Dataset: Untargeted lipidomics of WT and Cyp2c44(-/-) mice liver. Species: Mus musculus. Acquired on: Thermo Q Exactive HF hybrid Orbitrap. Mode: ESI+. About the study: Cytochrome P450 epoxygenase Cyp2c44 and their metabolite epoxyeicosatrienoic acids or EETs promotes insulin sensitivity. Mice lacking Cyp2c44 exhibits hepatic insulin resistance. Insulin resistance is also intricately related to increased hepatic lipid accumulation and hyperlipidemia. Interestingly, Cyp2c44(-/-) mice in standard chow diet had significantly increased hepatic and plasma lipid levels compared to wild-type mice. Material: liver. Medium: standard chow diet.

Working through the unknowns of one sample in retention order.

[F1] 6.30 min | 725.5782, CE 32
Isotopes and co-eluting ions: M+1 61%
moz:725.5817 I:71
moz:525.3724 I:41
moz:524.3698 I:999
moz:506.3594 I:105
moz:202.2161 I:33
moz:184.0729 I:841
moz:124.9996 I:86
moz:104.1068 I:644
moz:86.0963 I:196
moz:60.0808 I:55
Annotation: Low-mass fragments fit 104.1068 C5H14NO+, 86.0963 C5H12N+, 60.0808 C3H10N+. Often a marker: 104.1068 (choline); isomers are possible. Formula: undetermined. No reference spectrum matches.

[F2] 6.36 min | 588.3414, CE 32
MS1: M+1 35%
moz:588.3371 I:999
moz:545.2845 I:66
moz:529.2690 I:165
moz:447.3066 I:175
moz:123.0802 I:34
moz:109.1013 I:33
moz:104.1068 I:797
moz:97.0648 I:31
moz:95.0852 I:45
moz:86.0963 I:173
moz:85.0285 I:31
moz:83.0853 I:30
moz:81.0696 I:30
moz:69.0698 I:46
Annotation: Neutral losses: C3H9N to 529.2690. Low-mass fragments fit 104.1068 C5H14NO+, 95.0852 C7H11+, 86.0963 C5H12N+, 69.0698 C5H9+. Often a marker: 104.1068 (choline), 86.0963 (leucine or isoleucine immonium); isomers are possible. Formula: undetermined. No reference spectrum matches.

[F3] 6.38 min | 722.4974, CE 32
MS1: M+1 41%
moz:722.4990 I:248 ann:precursor
moz:184.0729 I:999 ann:C5H15NO4P+
moz:124.9996 I:89 ann:C2H6O4P+
moz:86.0963 I:161 ann:C5H12N+
moz:60.0808 I:39
Annotation: A weak lead: PC 29:1;O2, C37H72NO10P, [M+H]+.

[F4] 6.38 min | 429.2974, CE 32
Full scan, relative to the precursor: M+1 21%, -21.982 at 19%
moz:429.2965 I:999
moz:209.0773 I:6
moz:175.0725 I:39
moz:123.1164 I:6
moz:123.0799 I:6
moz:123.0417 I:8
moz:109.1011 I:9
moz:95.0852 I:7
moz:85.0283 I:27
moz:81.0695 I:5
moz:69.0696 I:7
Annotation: Candidate ion formulas, none certain: C25H42NaO4+ (100% of fragment height). The first would be C25H42O4 as [M+Na]+. Under C25H42NaO4+: assigned ions: 209.0773 C9H14NaO4+, 175.0725 C9H12NaO2+, 123.0417 C5H8NaO2+, 109.1011 C8H13+, 95.0852 C7H11+, 85.0283 C4H5O2+, 81.0695 C6H9+, 69.0696 C5H9+. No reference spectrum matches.

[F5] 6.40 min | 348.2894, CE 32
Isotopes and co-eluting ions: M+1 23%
moz:348.2898 I:502 ann:precursor
moz:331.1715 I:246
moz:313.2733 I:999
moz:301.0011 I:240
moz:169.0856 I:846
moz:123.0799 I:316
moz:109.1009 I:358 ann:C8H13+
moz:109.0643 I:400 ann:C7H9O+
moz:101.0593 I:245 ann:C5H9O2+
moz:97.0646 I:322 ann:C6H9O+
moz:95.0852 I:447 ann:C7H11+
moz:81.0695 I:336 ann:C6H9+
moz:71.0855 I:234 ann:C5H11+
moz:57.0699 I:411 ann:C4H9+
Annotation: Best ion formula, uncertain: C22H38NO2+.

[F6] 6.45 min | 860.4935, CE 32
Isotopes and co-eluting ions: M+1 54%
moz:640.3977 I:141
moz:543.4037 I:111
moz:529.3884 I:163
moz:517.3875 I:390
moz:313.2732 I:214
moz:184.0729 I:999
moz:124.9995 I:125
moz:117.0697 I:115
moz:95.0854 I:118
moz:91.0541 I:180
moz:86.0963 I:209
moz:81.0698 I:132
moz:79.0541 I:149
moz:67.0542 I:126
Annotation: Low-mass fragments fit 117.0697 C9H9+, 95.0854 C7H11+, 91.0541 C7H7+, 86.0963 C5H12N+, 81.0698 C6H9+, 79.0541 C6H7+, 67.0542 C5H7+. Often a marker: 91.0541 (benzyl or tropylium); isomers are possible. Formula: undetermined. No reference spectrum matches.

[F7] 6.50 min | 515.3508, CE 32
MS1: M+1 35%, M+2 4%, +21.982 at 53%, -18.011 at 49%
moz:515.3575 I:54
moz:497.3395 I:405 ann:C27H49N2O4S+ (loss of H2O)
moz:385.2876 I:999 ann:C21H41N2O2S+
moz:308.2579 I:426 ann:C19H34NO2+
moz:261.1264 I:56
moz:237.2209 I:290 ann:C16H29O+
moz:132.0475 I:54 ann:C5H10NOS+
moz:97.1010 I:76 ann:C7H13+
moz:95.0853 I:59 ann:C7H11+
moz:83.0854 I:121 ann:C6H11+
moz:69.0697 I:116 ann:C5H9+
moz:57.0700 I:59 ann:C4H9+
moz:55.0544 I:65 ann:C4H7+
moz:55.0179 I:56 ann:C3H3O+
Annotation: Best ion formula, uncertain: C27H51N2O5S+.

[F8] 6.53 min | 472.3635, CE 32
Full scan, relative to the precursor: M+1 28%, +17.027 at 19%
moz:437.3247 I:482 ann:C26H45O5+ (loss of H2O + NH3)
moz:339.2889 I:999 ann:C21H39O3+
moz:173.0805 I:349 ann:C8H13O4+
moz:109.1010 I:123 ann:C8H13+
moz:99.0439 I:169 ann:C5H7O2+
moz:97.1010 I:102 ann:C7H13+
moz:95.0854 I:145 ann:C7H11+
moz:95.0489 I:91 ann:C6H7O+
moz:85.0282 I:136 ann:C4H5O2+
moz:83.0853 I:150 ann:C6H11+
moz:81.0697 I:134 ann:C6H9+
moz:71.0490 I:223 ann:C4H7O+
moz:69.0698 I:220 ann:C5H9+
moz:55.0544 I:101 ann:C4H7+
Annotation: Best ion formula, uncertain: C26H50NO6+.

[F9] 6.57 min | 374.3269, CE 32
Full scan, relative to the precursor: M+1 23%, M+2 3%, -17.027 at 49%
moz:357.2994 I:637 ann:C21H41O4+ (loss of NH3)
moz:339.2888 I:923 ann:C21H39O3+ (loss of H2O + NH3)
moz:283.2624 I:142 ann:C18H35O2+ (loss of C3H9NO2)
moz:265.2523 I:999 ann:C18H33O+
moz:247.2417 I:351 ann:C18H31+
moz:135.1164 I:255 ann:C10H15+
moz:121.1010 I:240
moz:109.1010 I:166 ann:C8H13+
moz:97.1010 I:185 ann:C7H13+
moz:95.0853 I:245 ann:C7H11+
moz:83.0854 I:262 ann:C6H11+
moz:81.0699 I:236 ann:C6H9+
moz:69.0698 I:286 ann:C5H9+
moz:67.0541 I:173 ann:C5H7+
Annotation: Probably MG 18:1, C21H40O4, as [M+NH4]+.

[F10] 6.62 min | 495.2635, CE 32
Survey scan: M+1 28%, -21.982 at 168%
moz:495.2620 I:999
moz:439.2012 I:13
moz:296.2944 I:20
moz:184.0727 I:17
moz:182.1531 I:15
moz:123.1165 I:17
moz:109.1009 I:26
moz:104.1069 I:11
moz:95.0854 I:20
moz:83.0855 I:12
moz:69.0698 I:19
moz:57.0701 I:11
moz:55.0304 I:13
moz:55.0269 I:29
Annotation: Neutral losses: C4H8 to 439.2012. Low-mass fragments fit 109.1009 C8H13+, 104.1069 C5H14NO+, 95.0854 C7H11+, 83.0855 C6H11+, 69.0698 C5H9+, 57.0701 C4H9+. Often a marker: 104.1069 (choline); isomers are possible. Formula: undetermined. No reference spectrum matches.

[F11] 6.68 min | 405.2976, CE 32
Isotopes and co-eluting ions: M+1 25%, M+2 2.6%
moz:405.2969 I:999 ann:precursor
moz:300.9882 I:6
moz:212.8035 I:16
moz:123.1166 I:6
moz:123.0806 I:7
moz:109.1008 I:11 ann:C8H13+
moz:95.0853 I:10 ann:C7H11+
moz:81.0698 I:6 ann:C6H9+
moz:69.0699 I:5 ann:C5H9+
moz:59.0604 I:8
moz:57.0701 I:6 ann:C4H9+
Annotation: Best ion formula, uncertain: C23H42NaO4+. Another ion of the same compound would help confirm this.

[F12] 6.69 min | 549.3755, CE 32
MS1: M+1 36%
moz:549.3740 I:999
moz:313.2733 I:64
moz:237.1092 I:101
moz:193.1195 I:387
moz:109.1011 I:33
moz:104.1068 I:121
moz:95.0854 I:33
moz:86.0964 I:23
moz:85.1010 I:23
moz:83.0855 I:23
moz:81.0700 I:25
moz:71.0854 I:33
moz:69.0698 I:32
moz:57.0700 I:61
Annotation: Low-mass fragments fit 109.1011 C8H13+, 104.1068 C5H14NO+, 95.0854 C7H11+, 86.0964 C5H12N+, 85.1010 C6H13+, 83.0855 C6H11+, 81.0700 C6H9+, 71.0854 C5H11+, 69.0698 C5H9+, 57.0700 C4H9+. Often a marker: 104.1068 (choline); isomers are possible. Formula: undetermined. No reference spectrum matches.

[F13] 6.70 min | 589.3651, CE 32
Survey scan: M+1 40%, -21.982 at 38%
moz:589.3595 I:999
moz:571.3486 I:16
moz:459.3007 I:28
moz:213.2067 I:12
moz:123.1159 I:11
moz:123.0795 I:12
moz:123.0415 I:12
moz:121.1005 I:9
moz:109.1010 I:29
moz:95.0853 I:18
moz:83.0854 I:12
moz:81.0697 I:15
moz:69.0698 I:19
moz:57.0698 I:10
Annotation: Low-mass fragments fit 109.1010 C8H13+, 95.0853 C7H11+, 83.0854 C6H11+, 81.0697 C6H9+, 69.0698 C5H9+, 57.0698 C4H9+. Formula: undetermined. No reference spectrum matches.

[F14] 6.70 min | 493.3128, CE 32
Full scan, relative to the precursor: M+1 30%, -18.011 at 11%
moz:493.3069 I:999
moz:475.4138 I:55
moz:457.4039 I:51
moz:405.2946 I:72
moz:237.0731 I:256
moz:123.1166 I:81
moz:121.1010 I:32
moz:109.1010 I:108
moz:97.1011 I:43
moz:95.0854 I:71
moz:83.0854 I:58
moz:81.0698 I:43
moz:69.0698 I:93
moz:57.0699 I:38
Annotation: Low-mass fragments fit 109.1010 C8H13+, 97.1011 C7H13+, 95.0854 C7H11+, 83.0854 C6H11+, 81.0698 C6H9+, 69.0698 C5H9+, 57.0699 C4H9+. Candidate ion formulas, none certain: C26H46NaO7+ (90% of fragment height). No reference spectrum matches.

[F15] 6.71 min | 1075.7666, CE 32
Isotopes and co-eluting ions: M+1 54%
moz:1075.7666 I:999 ann:precursor
moz:641.4866 I:36
moz:538.3857 I:478
moz:520.3754 I:108
moz:184.0729 I:952 ann:C5H15NO4P+
moz:124.9995 I:115 ann:C2H6O4P+
moz:104.1068 I:742 ann:C5H14NO+
moz:86.0963 I:236 ann:C5H12N+
Annotation: A weak lead: LPC 19:0, C27H56NO7P, [2M+H]+. Another ion of the same compound would help confirm this.

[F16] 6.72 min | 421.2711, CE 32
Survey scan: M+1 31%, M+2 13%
moz:403.3531 I:417
moz:137.1320 I:347 ann:C10H17+
moz:123.1164 I:523
moz:123.0801 I:552
moz:109.1010 I:999 ann:C8H13+
moz:97.1012 I:352 ann:C7H13+
moz:95.0854 I:988 ann:C7H11+
moz:85.0281 I:373 ann:C4H5O2+
moz:83.0852 I:574 ann:C6H11+
moz:81.0696 I:423 ann:C6H9+
moz:69.0697 I:611 ann:C5H9+
moz:59.0606 I:656
moz:57.0699 I:468 ann:C4H9+
moz:55.0541 I:364 ann:C4H7+
Annotation: Best ion formula, uncertain: C23H42KO4+. Another ion of the same compound would help confirm this.

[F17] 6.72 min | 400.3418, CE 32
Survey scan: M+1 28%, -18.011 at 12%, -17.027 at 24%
moz:365.3070 I:247
moz:365.2666 I:999
moz:291.2680 I:762 ann:C20H35O+
moz:273.2572 I:330 ann:C20H33+
moz:239.2363 I:285 ann:C16H31O+
moz:127.0386 I:450 ann:C6H7O3+
moz:109.1011 I:385 ann:C8H13+
moz:95.0853 I:591 ann:C7H11+
moz:83.0853 I:248 ann:C6H11+
moz:81.0698 I:483 ann:C6H9+
moz:71.0854 I:247 ann:C5H11+
moz:69.0698 I:248 ann:C5H9+
moz:67.0541 I:254 ann:C5H7+
moz:57.0700 I:299 ann:C4H9+
Annotation: Best ion formula, uncertain: C23H46NO4+.

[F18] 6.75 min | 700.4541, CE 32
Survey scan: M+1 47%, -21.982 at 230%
moz:700.4523 I:999 ann:precursor
moz:641.3795 I:279 ann:C32H59NaO9P+ (loss of C3H9N)
moz:517.3853 I:789
moz:495.4029 I:50
moz:184.0730 I:303
moz:146.9815 I:227 ann:C2H5NaO4P+
moz:109.1011 I:110 ann:C8H13+
moz:95.0854 I:80 ann:C7H11+
moz:86.0963 I:296 ann:C5H12N+
moz:83.0854 I:47 ann:C6H11+
moz:81.0698 I:71 ann:C6H9+
moz:69.0697 I:61 ann:C5H9+
moz:67.0541 I:100 ann:C5H7+
moz:57.0700 I:53 ann:C4H9+
Annotation: Probably PC 27:1;O, C35H68NO9P, as [M+Na]+.

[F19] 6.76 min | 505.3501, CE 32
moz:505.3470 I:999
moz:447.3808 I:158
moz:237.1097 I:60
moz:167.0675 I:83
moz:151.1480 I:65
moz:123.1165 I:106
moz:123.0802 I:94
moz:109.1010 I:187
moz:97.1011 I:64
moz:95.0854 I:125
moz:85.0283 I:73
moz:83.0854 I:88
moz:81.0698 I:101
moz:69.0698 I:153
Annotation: Low-mass fragments fit 151.1480 C11H19+, 109.1010 C8H13+, 97.1011 C7H13+, 95.0854 C7H11+, 85.0283 C4H5O2+, 83.0854 C6H11+, 81.0698 C6H9+, 69.0698 C5H9+. Formula: undetermined. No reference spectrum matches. The spectrum may be mixed.

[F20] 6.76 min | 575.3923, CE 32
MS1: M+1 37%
moz:575.3907 I:999 ann:precursor
moz:339.2890 I:76 ann:C21H39O3+
moz:237.1095 I:143 ann:C11H18NaO4+
moz:193.1195 I:562 ann:C10H18NaO2+
moz:109.1011 I:28 ann:C8H13+
moz:104.1069 I:25
moz:97.1011 I:23 ann:C7H13+
moz:95.0855 I:41 ann:C7H11+
moz:83.0854 I:36 ann:C6H11+
moz:81.0699 I:39 ann:C6H9+
moz:69.0698 I:56 ann:C5H9+
moz:67.0542 I:29 ann:C5H7+
moz:63.9296 I:28
moz:55.0544 I:25 ann:C4H7+
Annotation: Best ion formula, uncertain: C32H56NaO7+.

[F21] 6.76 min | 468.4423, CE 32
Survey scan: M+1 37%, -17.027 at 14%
moz:451.4138 I:404 ann:C29H55O3+ (loss of NH3)
moz:433.4037 I:703 ann:C29H53O2+ (loss of H2O + NH3)
moz:296.3221 I:301
moz:151.1481 I:321 ann:C11H19+
moz:137.1321 I:291 ann:C10H17+
moz:123.1166 I:502
moz:111.1166 I:318 ann:C8H15+
moz:109.1010 I:825 ann:C8H13+
moz:97.1010 I:396 ann:C7H13+
moz:95.0854 I:498 ann:C7H11+
moz:85.0283 I:999 ann:C4H5O2+
moz:83.0854 I:616 ann:C6H11+
moz:81.0698 I:313 ann:C6H9+
moz:69.0698 I:747 ann:C5H9+
Annotation: The ion is C29H58NO3+. This scan alone may not settle the call.

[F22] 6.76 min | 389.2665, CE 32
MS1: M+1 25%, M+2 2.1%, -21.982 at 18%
moz:389.2636 I:999 ann:precursor
moz:312.2792 I:17
moz:310.2741 I:30
moz:195.0355 I:37
moz:151.0697 I:33
moz:123.1163 I:19
moz:123.0802 I:21
moz:116.9674 I:25
moz:109.1007 I:19 ann:C8H13+
moz:95.0855 I:18 ann:C7H11+
moz:81.0696 I:18 ann:C6H9+
moz:72.0443 I:18
moz:69.0696 I:14 ann:C5H9+
moz:59.0604 I:24
Annotation: Ion C22H38NaO4+, likely [M+Na]+ of C22H38O4; structure open. Another ion of the same compound would help confirm this.

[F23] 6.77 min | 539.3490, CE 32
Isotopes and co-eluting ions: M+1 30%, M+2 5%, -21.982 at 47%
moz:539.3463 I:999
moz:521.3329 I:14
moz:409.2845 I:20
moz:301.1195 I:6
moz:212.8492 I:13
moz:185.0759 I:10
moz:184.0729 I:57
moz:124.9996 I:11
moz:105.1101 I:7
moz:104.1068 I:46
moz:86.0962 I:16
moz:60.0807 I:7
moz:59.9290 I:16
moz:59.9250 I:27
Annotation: Low-mass fragments fit 104.1068 C5H14NO+, 86.0962 C5H12N+, 60.0807 C3H10N+. Often a marker: 104.1068 (choline); isomers are possible. Formula: undetermined. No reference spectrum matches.

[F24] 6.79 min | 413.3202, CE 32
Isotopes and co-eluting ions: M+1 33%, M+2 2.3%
moz:413.3190 I:999 ann:precursor
moz:336.2894 I:232 ann:C21H38NO2+ (loss of C2H7NS)
moz:294.2788 I:98 ann:C19H36NO+
moz:265.2523 I:41 ann:C18H33O+
moz:149.0741 I:348 ann:C5H13N2OS+
moz:132.0474 I:87 ann:C5H10NOS+
moz:131.0634 I:69 ann:C5H11N2S+
moz:102.0371 I:113 ann:C4H8NS+
moz:95.0854 I:46 ann:C7H11+
moz:83.0854 I:34 ann:C6H11+
moz:81.0698 I:37 ann:C6H9+
moz:78.0371 I:76 ann:C2H8NS+
moz:72.0443 I:100 ann:C3H6NO+
moz:69.0698 I:49 ann:C5H9+
Annotation: Ion C23H45N2O2S+, likely [M+H]+ of C23H44N2O2S; structure open.
Candidates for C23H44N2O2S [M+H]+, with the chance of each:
- CCCCCCCCC=CCCCCCCCC(=O)NCCC(=O)NCCS (in silico) 0.18
- something else 0.82

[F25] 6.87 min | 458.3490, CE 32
moz:125.0596 I:39
moz:111.0439 I:39
moz:109.1013 I:45 ann:C8H13+
moz:97.0646 I:48 ann:C6H9O+
moz:95.0854 I:67 ann:C7H11+
moz:95.0491 I:55 ann:C6H7O+
moz:87.0324 I:73
moz:86.0316 I:277
moz:85.0283 I:999 ann:C4H5O2+
moz:83.0853 I:44 ann:C6H11+
moz:81.0697 I:51 ann:C6H9+
moz:71.0854 I:57 ann:C5H11+
moz:60.0808 I:119 ann:C3H10N+
moz:57.0699 I:77 ann:C4H9+
Annotation: A weak lead: CAR 18:1;O2, C25H47NO6, [M+H]+. The spectrum may be mixed.

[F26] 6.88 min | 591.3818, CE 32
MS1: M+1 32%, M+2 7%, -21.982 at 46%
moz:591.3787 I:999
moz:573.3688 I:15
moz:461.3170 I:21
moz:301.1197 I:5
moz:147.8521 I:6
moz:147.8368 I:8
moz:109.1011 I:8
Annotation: Neutral losses: H2O to 573.3688. Low-mass fragments fit 109.1011 C8H13+. Formula: undetermined. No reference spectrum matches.

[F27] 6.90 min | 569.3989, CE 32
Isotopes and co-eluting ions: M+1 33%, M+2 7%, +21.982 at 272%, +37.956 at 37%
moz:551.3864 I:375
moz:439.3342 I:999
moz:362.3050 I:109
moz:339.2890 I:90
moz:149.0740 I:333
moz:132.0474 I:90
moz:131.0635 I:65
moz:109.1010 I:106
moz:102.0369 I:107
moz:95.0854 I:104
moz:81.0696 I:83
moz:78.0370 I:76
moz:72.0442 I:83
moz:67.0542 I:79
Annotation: Neutral losses: H2O to 551.3864. Low-mass fragments fit 109.1010 C8H13+, 95.0854 C7H11+, 81.0696 C6H9+, 72.0442 C3H6NO+, 67.0542 C5H7+. Candidate ion formulas, none certain: C31H57N2O5S+ (97% of fragment height). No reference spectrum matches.

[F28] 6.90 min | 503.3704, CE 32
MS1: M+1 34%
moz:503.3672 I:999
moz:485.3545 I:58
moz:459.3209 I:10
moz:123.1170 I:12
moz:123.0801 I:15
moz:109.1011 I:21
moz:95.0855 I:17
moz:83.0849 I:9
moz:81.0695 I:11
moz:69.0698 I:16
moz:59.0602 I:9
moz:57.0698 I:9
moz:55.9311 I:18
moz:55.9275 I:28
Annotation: Low-mass fragments fit 109.1011 C8H13+, 95.0855 C7H11+, 83.0849 C6H11+, 81.0695 C6H9+, 69.0698 C5H9+, 59.0602 C2H7N2+, 57.0698 C4H9+. Formula: undetermined. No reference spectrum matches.

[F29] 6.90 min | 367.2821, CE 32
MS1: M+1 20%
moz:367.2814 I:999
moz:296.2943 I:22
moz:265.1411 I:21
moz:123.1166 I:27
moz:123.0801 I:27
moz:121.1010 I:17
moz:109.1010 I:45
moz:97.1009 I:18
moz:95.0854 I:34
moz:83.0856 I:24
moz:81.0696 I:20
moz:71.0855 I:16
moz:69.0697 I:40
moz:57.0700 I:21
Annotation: Candidate ion formulas, none certain: C22H39O4+ (77% of fragment height); C20H40NaO4+ (82% of fragment height). Under C22H39O4+: fragment formulas: 109.1010 C8H13+, 97.1009 C7H13+, 95.0854 C7H11+, 83.0856 C6H11+, 81.0696 C6H9+, 71.0855 C5H11+, 69.0697 C5H9+, 57.0700 C4H9+. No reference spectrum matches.
